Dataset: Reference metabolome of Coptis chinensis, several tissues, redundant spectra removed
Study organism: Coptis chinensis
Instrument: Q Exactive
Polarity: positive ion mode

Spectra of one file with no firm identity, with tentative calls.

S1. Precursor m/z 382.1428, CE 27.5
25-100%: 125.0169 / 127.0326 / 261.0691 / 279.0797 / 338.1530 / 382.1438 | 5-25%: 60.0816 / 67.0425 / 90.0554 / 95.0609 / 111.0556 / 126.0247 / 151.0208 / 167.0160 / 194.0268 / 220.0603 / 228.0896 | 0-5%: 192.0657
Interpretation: Precursor loses CO2 to 338.1530. Candidate ion formulas, none certain: C17H24N3O5S+, score 0.65. Top candidate: [M+H]+ of C17H23N3O5S. Assuming C17H24N3O5S+: peaks explained: 338.1530 C16H24N3O3S+, 279.0797 C13H15N2O3S+, 261.0691 C13H13N2O2S+, 220.0603 C11H10NO4+, 194.0268 C9H8NO2S+, 192.0657 C10H10NO3+, 167.0160 C8H7O2S+, 151.0208 C8H7OS+, 127.0326 C5H7N2S+, 125.0169 C5H5N2S+, 111.0556 C5H7N2O+, 95.0609 C5H7N2+, 90.0554 C3H8NO2+, 60.0816 C3H10N+. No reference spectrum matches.

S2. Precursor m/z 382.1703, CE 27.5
25-100%: 90.0556 [C3H8NO2+] / 202.1075 [C9H16NO4+] / 220.1180 [C9H18NO5+] | 5-25%: 85.0291 [C4H5O2+] / 98.0242 [C4H4NO2+] / 116.0345 [C4H6NO3+] / 124.0763 [C7H10NO+] / 184.0968 [C9H14NO3+] | 0-5%: 69.0706 / 72.0451 [C3H6NO+] / 85.0656 [C5H9O+] / 103.0757 [C5H11O2+] / 142.0861
Interpretation: [M+H]+ of C15H27NO10; a weak lead is CC(C)(COC1OC(CO)C(O)C(O)C1O)C(O)C(=O)NCCC(=O)O or something close to it. Likely class: Fatty Acyls.
Structure candidates for C15H27NO10 [M+H]+, most likely first: CC(C)(COC1OC(CO)C(O)C(O)C1O)C(O)C(=O)NCCC(=O)O 0.23; something else 0.77

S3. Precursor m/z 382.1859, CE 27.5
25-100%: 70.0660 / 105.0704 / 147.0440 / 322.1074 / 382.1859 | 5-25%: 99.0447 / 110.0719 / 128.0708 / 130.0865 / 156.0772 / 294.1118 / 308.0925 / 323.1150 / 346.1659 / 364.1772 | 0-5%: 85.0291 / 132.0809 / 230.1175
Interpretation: Small ions: 130.0865 C6H12NO2+, 128.0708 C6H10NO2+, 105.0704 C8H9+, 99.0447 C5H7O2+. Formula: undetermined. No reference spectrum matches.

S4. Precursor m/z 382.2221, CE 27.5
25-100%: 164.0705 [C9H10NO2+] / 382.2234 [C20H32NO6+ precursor] | 5-25%: 97.1016 [C7H13+] / 105.0703 [C8H9+] / 137.0596 [C8H9O2+] / 145.0647 [C10H9O+] / 147.0442 [C9H7O2+] / 161.0595 [C10H9O2+] / 163.0628 [C9H9NO2+•] / 163.0757 [C10H11O2+] / 180.1022 [C10H14NO2+] / 322.1075 / 346.2018 [C20H28NO4+ (2 H2O lost)] / 364.1754 / 364.2156 | 0-5%: 121.1014 [C9H13+] / 149.0598 [C9H9O2+] / 320.1878
Interpretation: Ion C20H32NO6+, likely [M+H]+ of C20H31NO6; structure open.

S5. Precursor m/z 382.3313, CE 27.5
25-100%: 86.0971 [C5H12N+] / 146.1176 [C7H16NO2+] | 5-25%: 382.3284 [C23H44NO3+ precursor] | 0-5%: 55.0550 / 69.0707 [C5H9+] / 83.0861 / 95.0862 / 198.1245 / 212.2377 / 322.3089
Interpretation: Tentatively the lipid FA 17:1 amide of leucine (C23H43NO3, [M+H]+).

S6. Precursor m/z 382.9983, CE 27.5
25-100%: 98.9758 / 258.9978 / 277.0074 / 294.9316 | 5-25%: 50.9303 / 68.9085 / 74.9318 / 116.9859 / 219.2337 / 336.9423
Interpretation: Reads as inorganic or metal-containing ion.

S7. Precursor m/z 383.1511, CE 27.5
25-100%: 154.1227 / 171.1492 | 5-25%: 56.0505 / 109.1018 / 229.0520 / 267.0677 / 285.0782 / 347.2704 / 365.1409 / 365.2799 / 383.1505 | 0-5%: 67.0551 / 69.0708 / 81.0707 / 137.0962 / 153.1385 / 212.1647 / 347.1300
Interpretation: Small ions: 171.1492 C9H19N2O+, 154.1227 C9H16NO+, 109.1018 C8H13+. Candidate ion formulas, none certain: C21H24N2O3P+, score 0.40; C22H24ClN2O2+, score 0.09. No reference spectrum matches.

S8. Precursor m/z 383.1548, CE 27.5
25-100%: 99.0446 [C5H7O2+] | 5-25%: 81.0342 [C5H5O+] / 85.0289 [C4H5O2+] / 117.0550 [C5H9O3+] / 123.0657 [C4H11O4+] / 365.1323 | 0-5%: 53.0395 [C4H5+] / 69.0343 [C4H5O+] / 87.0450 [C4H7O2+] / 97.0288 [C5H5O2+] / 105.0552 [C4H9O3+] / 127.0393 / 130.0653 / 138.0552 / 175.0867 / 203.0818 / 261.0963 [C11H17O7+] / 347.1241
Interpretation: Ion C15H27O11+, likely [M+H]+ of C15H26O11; structure open.
Structure candidates for C15H26O11 [M+H]+, most likely first: C=CCOC1OC(CO)C(OC2OC(CO)C(O)C(O)C2O)C(O)C1O 0.09; C=CCOC1OC(COC2OC(CO)C(O)C(O)C2O)C(O)C(O)C1O 0.08; CC(=O)OCC1OC(OC2C(CO)OC(C)C(O)C2O)C(O)C(O)C1O 0.05; C=C(C)OCC1OC(OC2OC(CO)C(O)C(O)C2O)C(O)C(O)C1O 0.04; something else 0.74

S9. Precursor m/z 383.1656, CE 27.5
25-100%: 55.0188 [C3H3O+] / 69.0343 [C4H5O+] / 73.0292 [C3H5O2+] / 81.0343 [C5H5O+] / 85.0291 [C4H5O2+] / 99.0445 [C5H7O2+] / 109.0287 [C6H5O2+] / 115.0392 [C5H7O3+] / 127.0391 [C6H7O3+] / 145.0496 [C6H9O4+] / 264.0713 [C9H14NO8+] | 5-25%: 97.0290 [C5H5O2+] / 102.0190 [C3H4NO3+] / 120.0293 [C3H6NO4+] / 162.0397 [C5H8NO5+] / 199.0603 [C9H11O5+] / 246.0606 / 330.1187 [C14H20NO8+ (2 H2O + NH3 lost)]
Interpretation: Ion C14H27N2O10+, likely [M+H]+ of C14H26N2O10; structure open.

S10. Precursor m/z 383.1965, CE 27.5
25-100%: 308.1283 [C19H18NO3+ (C3H9NO lost)] / 336.1231 / 337.1309 [C20H19NO4+•] / 352.1545 [C21H22NO4+ (CH5N lost)] / 383.1961 [C22H27N2O4+ precursor] | 5-25%: 320.1281 [C20H18NO3+ (C2H9NO lost)] / 322.1075 | 0-5%: 177.0544 / 294.1146
Interpretation: Ion C22H27N2O4+, likely [M+H]+ of C22H26N2O4; structure open. Likely class: Isoquinolines and derivatives.
Structure candidates for C22H26N2O4 [M+H]+, most likely first: tofisoline, CCc1c(C)[n+]([NH-])c(-c2ccc(OC)c(OC)c2)c2cc(OC)c(OC)cc12 0.21; something else 0.79

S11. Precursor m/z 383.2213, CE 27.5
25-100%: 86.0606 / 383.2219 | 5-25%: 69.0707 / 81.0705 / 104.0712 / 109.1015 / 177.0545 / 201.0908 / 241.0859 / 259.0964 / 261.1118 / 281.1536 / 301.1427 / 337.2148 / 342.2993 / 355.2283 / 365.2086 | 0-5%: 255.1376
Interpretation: Small ions: 109.1015 C8H13+, 104.0712 C4H10NO2+, 86.0606 C4H8NO+, 81.0705 C6H9+. Formula: undetermined. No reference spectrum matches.

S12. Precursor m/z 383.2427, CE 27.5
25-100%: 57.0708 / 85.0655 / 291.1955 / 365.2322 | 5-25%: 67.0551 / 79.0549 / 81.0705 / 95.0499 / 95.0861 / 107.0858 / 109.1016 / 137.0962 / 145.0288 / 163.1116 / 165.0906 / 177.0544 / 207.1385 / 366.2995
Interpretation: Precursor loses H2O to 365.2322. Small ions: 163.1116 C11H15O+, 137.0962 C9H13O+, 109.1016 C8H13+, 107.0858 C8H11+, 95.0861 C7H11+, 95.0499 C6H7O+, 85.0655 C5H9O+, 81.0705 C6H9+, 79.0549 C6H7+. Formula: undetermined. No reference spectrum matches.

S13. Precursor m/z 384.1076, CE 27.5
25-100%: 193.0497 [C10H9O4+] | 5-25%: 163.0391 [C9H7O3+] / 353.0789 / 384.1033 | 0-5%: 352.0716
Interpretation: Tentative composition C20H18NO7+.

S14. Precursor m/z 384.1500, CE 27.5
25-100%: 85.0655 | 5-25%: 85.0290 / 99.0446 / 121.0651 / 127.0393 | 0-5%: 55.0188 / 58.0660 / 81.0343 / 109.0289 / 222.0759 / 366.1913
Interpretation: Candidate ion formulas, none certain: C14H26NO11+, score 0.86. Assuming C14H26NO11+: fragments: 222.0759 C11H12NO4+, 127.0393 C6H7O3+, 121.0651 C8H9O+, 99.0446 C5H7O2+, 85.0655 C5H9O+, 85.0290 C4H5O2+, 81.0343 C5H5O+, 58.0660 C3H8N+. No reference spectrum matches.

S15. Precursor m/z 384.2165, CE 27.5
25-100%: 79.0549 [C6H7+] / 81.0706 [C6H9+] / 93.0704 [C7H9+] / 105.0704 [C8H9+] / 107.0859 [C8H11+] / 119.0858 [C9H11+] / 121.1013 [C9H13+] / 131.0857 [C10H11+] / 133.1013 [C10H13+] / 143.0852 [C11H11+] / 145.1013 [C11H13+] / 157.1015 [C12H13+] / 159.1165 [C12H15+] / 171.1168 [C13H15+] / 173.1333 [C13H17+] / 185.1328 [C14H17+] / 283.1678 / 384.2167 [C23H30NO4+ precursor]
Interpretation: Tentative composition C23H30NO4+.

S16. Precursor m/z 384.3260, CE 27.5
25-100%: 105.0704 [C8H9+] / 122.0966 [C8H12N+] / 384.3257 [C26H42NO+ precursor] | 5-25%: 55.0551 [C4H7+] / 81.0706 [C6H9+] | 0-5%: 67.0553 / 69.0708 [C5H9+] / 72.9374 / 83.0862 / 85.9588 / 95.0863 [C7H11+] / 123.1167 / 174.0552 / 193.0495 / 227.9439 / 270.1439 / 356.1180 / 366.0989
Interpretation: Ion C26H42NO+, likely [M+H]+ of C26H41NO; structure open. Likely class: Fatty Acyls.

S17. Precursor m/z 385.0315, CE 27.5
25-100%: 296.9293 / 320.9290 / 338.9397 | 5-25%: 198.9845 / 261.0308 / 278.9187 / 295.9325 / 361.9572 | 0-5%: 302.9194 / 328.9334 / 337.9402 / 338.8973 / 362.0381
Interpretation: Reads as inorganic or metal-containing ion.

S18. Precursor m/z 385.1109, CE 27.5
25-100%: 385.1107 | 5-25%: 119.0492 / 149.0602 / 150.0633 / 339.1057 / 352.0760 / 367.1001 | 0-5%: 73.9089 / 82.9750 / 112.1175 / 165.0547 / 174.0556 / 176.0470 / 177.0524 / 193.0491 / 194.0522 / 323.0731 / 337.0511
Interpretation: Precursor loses H2O to 367.1001, CH2O2 to 339.1057. Formula: undetermined. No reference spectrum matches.

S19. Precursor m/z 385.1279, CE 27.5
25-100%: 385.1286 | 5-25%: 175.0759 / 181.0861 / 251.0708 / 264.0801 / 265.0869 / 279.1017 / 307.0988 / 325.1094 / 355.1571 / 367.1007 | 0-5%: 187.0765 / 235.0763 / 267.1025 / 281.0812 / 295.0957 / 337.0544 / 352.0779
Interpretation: Tentative composition C21H21O7+.

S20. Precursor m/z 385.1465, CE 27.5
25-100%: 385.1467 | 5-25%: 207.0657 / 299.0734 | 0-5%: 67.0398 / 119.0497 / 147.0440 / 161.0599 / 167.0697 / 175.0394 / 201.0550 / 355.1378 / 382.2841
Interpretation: Candidate ion formulas, none certain: C22H25O4S+, score 0.50; C16H26NaO9+, score 0.27. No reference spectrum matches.

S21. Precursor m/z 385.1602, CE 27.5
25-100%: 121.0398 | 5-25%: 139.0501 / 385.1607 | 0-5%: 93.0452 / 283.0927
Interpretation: Candidate ion formulas, none certain: C17H25N2O8+, score 0.76. Top candidate: [M+H]+ of C17H24N2O8. Assuming C17H25N2O8+: peaks explained: 283.0927 C12H15N2O6+, 139.0501 C6H7N2O2+, 121.0398 C6H5N2O+, 93.0452 C5H5N2+. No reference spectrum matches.

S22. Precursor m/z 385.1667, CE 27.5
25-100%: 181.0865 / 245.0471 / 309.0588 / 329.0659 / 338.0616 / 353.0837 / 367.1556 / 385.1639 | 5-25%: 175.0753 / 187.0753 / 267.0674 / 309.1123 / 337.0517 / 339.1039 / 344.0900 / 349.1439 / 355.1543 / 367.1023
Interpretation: Precursor loses H2O to 367.1556. Formula: undetermined. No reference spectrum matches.

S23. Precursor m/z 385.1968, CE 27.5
25-100%: 121.0650 [C8H9O+] / 230.1022 [C10H16NO5+] | 5-25%: 86.0607 [C4H8NO+] / 97.0287 [C5H5O2+] / 98.0606 [C5H8NO+] / 138.0915 [C8H12NO+] / 182.0811 [C9H12NO3+] / 194.0812 [C10H12NO3+] / 212.0921 [C10H14NO4+] | 0-5%: 185.0981 / 186.1060 / 213.0866 / 341.1634
Interpretation: Tentative composition C18H29N2O7+.
Structure candidates for C18H28N2O7 [M+H]+, most likely first: NCCc1ccc(OC(=O)CCCNCC(=O)C(O)C(O)C(O)CO)cc1 (in silico) 0.09; O=C(CCCNCC1(O)OC(CO)C(O)C1O)NCCc1ccc(O)cc1 (in silico) 0.03; something else 0.88

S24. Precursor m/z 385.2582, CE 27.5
25-100%: 81.0707 [C6H9+] / 93.0704 [C7H9+] / 181.1222 [C11H17O2+] / 293.2109 [C18H29O3+ (C3H8O3 lost)] / 305.2104 [C19H29O3+ (C2H8O3 lost)] / 351.2528 | 5-25%: 67.0551 [C5H7+] / 71.0862 [C5H11+] / 79.0551 [C6H7+] / 95.0861 [C7H11+] / 107.0861 [C8H11+] / 109.0649 [C7H9O+] / 111.0444 [C6H7O2+] / 121.0652 [C8H9O+] / 121.1014 [C9H13+] / 131.0860 [C10H11+] / 165.1275 [C11H17O+] / 367.2479 [C21H35O5+ (H2O lost)]
Interpretation: Ion C21H37O6+, likely [M+H]+ of C21H36O6; structure open.

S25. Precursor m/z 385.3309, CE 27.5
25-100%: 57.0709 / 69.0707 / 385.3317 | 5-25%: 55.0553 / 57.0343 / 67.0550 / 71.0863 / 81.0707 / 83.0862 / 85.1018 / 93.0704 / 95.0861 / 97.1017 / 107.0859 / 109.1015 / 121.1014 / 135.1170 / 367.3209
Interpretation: Precursor loses H2O to 367.3209. Small ions: 135.1170 C10H15+, 121.1014 C9H13+, 109.1015 C8H13+, 107.0859 C8H11+, 97.1017 C7H13+, 95.0861 C7H11+, 93.0704 C7H9+, 85.1018 C6H13+, 83.0862 C6H11+. Formula: undetermined. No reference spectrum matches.
